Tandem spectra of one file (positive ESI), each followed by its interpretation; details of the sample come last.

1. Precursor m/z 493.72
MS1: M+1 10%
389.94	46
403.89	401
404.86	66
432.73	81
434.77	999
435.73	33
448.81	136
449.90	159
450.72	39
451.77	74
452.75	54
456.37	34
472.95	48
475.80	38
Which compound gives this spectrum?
Likely inorganic or metal-containing ion. Estimated probability 0.65. Eluted at 105.4 min. Energy setting: 35.

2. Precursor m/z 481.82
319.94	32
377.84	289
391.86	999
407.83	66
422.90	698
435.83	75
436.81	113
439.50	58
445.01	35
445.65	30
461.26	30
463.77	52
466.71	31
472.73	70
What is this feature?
Likely inorganic or metal-containing ion. Estimated probability 0.65. The spectrum may be mixed. Eluted at 105.4 min. Energy setting: 35.

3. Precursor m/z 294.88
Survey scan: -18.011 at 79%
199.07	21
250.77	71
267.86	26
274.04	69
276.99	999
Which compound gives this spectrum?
Likely inorganic or metal-containing ion. Estimated probability 0.65. Eluted at 105.4 min. Energy setting: 35.

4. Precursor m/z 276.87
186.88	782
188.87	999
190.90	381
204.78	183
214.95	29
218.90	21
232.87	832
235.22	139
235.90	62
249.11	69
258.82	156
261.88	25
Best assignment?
Likely inorganic or metal-containing ion. Estimated probability 0.65. Eluted at 105.5 min. Energy setting: 35.

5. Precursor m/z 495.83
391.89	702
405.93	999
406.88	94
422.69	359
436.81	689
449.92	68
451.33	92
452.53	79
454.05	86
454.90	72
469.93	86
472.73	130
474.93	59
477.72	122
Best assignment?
Likely inorganic or metal-containing ion. Estimated probability 0.65. Eluted at 105.5 min. Energy setting: 35.

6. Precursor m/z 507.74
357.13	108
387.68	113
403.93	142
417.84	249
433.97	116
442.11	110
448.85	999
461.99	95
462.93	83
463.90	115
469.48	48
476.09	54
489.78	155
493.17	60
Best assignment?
Likely inorganic or metal-containing ion. Estimated probability 0.65. Eluted at 105.6 min. Energy setting: 35.

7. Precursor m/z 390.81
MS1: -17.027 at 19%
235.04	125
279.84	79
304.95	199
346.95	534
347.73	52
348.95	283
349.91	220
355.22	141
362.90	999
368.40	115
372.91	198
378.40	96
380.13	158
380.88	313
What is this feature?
Likely inorganic or metal-containing ion. Estimated probability 0.65. Eluted at 105.8 min. Energy setting: 35.

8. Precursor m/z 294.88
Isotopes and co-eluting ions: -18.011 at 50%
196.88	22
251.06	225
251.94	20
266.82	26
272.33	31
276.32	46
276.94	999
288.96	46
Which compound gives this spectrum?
Likely inorganic or metal-containing ion. Estimated probability 0.65. Eluted at 105.9 min. Energy setting: 35.

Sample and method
Instrument: LTQ-FT (Thermo Fisher Scientific)
Run details: blank or medium control
Dataset: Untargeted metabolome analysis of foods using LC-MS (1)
